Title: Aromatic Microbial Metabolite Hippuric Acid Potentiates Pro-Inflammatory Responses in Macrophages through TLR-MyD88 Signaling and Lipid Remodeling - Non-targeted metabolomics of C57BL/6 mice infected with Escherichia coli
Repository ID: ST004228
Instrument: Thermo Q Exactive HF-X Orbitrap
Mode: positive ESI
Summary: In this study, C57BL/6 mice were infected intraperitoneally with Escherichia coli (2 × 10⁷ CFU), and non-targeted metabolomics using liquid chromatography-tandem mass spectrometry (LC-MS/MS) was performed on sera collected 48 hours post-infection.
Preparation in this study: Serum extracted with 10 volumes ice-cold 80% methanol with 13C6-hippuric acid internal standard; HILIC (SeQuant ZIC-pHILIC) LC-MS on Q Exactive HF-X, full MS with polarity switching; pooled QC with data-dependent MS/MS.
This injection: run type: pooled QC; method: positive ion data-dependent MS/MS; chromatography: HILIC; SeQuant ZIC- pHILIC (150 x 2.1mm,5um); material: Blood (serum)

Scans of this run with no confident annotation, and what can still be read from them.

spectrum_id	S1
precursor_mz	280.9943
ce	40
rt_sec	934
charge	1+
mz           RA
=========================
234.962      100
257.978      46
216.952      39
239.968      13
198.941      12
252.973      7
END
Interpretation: Reads as inorganic or metal-containing ion.

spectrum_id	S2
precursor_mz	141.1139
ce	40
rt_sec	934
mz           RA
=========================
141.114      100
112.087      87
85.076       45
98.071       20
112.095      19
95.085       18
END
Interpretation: [M+H]+ of C6H12N4; probably Methenamine, C1N2CN3CN1CN(C2)C3 or a near isomer.
Possible structures for C6H12N4 [M+H]+ (probability): Methenamine, C1N2CN3CN1CN(C2)C3: 0.37 | 1,3,5,7-tetrazatricyclo[5.1.1.13,5]decane, C1N2CN1CN1CN(C1)C2: 0.09 | 1,2,3,4,5,6,7,8-octahydropyrazino[2,3-b]pyrazine, C1CNC2=C(N1)NCCN2: 0.03 | something else: 0.51
Assigned peaks: 85.076 C4H9N2+ loss of C2H4N2 | 98.071 C4H8N3+ loss of C2H5N | 112.087 C5H10N3+ loss of CH3N | 141.114 C6H13N4+ precursor

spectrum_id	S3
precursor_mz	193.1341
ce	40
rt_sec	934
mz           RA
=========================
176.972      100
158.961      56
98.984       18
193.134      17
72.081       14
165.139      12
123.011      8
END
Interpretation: Ion formula probably C11H17N2O+. This spectrum alone may not be enough to confirm it. Much of the strong signal is not assigned to this ion.

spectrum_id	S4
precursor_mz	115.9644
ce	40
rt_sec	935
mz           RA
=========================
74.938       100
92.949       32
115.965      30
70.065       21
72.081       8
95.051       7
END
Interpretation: Reads as inorganic or metal-containing ion. The spectrum may be mixed.

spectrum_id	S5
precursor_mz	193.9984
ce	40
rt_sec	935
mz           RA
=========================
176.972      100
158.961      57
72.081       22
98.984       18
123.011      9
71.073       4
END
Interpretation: Likely Medronic acid, O=P(O)(O)CP(=O)(O)O (CH6O6P2, [M+NH4]+). Class: Organic phosphonic acids and derivatives.
Possible structures for CH6O6P2 [M+NH4]+ (probability): Medronic acid, O=P(O)(O)CP(=O)(O)O: 0.80 | something else: 0.20
Assigned peaks: 158.961 CH5O5P2+ loss of H2O + NH3 | 176.972 CH7O6P2+ loss of NH3

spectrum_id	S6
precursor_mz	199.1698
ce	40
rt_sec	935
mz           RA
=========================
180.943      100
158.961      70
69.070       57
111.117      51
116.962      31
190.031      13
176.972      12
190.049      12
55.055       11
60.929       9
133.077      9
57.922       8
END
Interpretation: Composition C12H23O2+; not identified further. The spectrum may be mixed.

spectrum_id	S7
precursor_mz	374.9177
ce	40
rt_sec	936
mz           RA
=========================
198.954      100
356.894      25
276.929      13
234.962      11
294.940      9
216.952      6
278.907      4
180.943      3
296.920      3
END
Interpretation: Reads as inorganic or metal-containing ion.

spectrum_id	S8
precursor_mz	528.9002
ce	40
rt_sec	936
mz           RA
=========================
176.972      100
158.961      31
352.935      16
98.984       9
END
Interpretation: Reads as inorganic or metal-containing ion.

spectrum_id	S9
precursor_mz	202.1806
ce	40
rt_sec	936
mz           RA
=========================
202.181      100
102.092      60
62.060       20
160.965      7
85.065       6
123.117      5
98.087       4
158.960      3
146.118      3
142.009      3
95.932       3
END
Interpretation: Tentatively 4-Hydroxy-1-(2-hydroxyethyl)-2,2,6,6-tetramethylpiperidine, CC1(C)CC(O)CC(C)(C)N1CCO or a related isomer (C11H23NO2, [M+H]+).
Possible structures for C11H23NO2 [M+H]+ (probability): 4-Hydroxy-1-(2-hydroxyethyl)-2,2,6,6-tetramethylpiperidine, CC1(C)CC(O)CC(C)(C)N1CCO: 0.39 | 1-(2-hydroxyethyl)-2,2,5,6-tetramethylpiperidin-4-ol, CC1C(O)CC(C)(C)N(CCO)C1C: 0.04 | 1-(2-hydroxyethyl)-2,2,5,5-tetramethylpiperidin-4-ol, CC1(C)CN(CCO)C(C)(C)CC1O: 0.04 | something else: 0.53
Assigned peaks: 62.060 C2H8NO+ | 85.065 C5H9O+ | 102.092 C5H12NO+ | 123.117 C9H15+ loss of C2H9NO2 | 146.118 C7H16NO2+ loss of C4H8 | 202.181 C11H24NO2+ precursor

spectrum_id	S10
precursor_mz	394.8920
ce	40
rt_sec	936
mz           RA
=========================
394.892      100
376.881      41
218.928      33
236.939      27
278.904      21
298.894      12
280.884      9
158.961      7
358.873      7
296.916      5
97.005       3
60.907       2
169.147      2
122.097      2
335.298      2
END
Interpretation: Reads as inorganic or metal-containing ion.

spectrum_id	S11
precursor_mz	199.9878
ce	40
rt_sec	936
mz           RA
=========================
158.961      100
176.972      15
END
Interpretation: Ion formula probably C3H8NO5P2+.
Assigned peaks: 158.961 CH5O5P2+ loss of C2H3N

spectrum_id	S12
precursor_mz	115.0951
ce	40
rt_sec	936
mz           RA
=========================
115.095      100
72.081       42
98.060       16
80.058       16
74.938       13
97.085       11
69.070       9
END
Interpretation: Ion C6H12NO+, likely [M+H]+ of C6H11NO; structure open. What was isolated is the M+1 isotope of that ion. The spectrum may be mixed.

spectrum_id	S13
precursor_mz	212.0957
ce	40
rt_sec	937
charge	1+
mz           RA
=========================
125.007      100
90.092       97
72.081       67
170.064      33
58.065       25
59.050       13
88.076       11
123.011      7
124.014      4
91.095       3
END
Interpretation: Ion C7H18NO4S+, likely [M+H]+ of C7H17NO4S; structure open.
Possible structures for C7H17NO4S [M+H]+ (probability): C[N+](C)(CCO)CCCS(=O)(=O)[O-]: 0.36 | CCN(CCO)CCCS(=O)(=O)O (in silico): 0.04 | something else: 0.60
Assigned peaks: 58.065 C3H8N+ | 59.050 C3H7O+ | 72.081 C4H10N+ | 88.076 C4H10NO+ | 90.092 C4H12NO+ | 123.011 C3H7O3S+ loss of C4H11NO

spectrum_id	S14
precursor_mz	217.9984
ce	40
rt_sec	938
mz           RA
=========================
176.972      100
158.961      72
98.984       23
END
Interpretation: Ion formula probably C3H10NO6P2+. Class: Organic phosphonic acids and derivatives.
Assigned peaks: 158.961 CH5O5P2+ loss of C2H5NO | 176.972 CH7O6P2+ loss of C2H3N

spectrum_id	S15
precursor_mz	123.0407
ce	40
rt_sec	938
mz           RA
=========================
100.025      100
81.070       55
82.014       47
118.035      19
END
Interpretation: Probably not a sample metabolite as such: magnesium adduct ion, MgC4H7N2O+. A better scan would help confirm this.

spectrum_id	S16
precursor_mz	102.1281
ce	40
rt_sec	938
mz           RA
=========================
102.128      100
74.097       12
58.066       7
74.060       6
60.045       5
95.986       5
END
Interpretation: Ion C6H16N+, likely [M+H]+ of C6H15N; structure open. Class: Organonitrogen compounds. The spectrum may be mixed.
Possible structures for C6H15N [M+H]+ (probability): Triethylamine, CCN(CC)CC: 0.41 | hexylamine, CCCCCCN: 0.23 | 1,3-Dimethylbutylamine, CC(C)CC(C)N: 0.05 | something else: 0.31
Assigned peaks: 58.066 C3H8N+ loss of C3H8 | 74.097 C4H12N+ loss of C2H4 | 102.128 C6H16N+ precursor
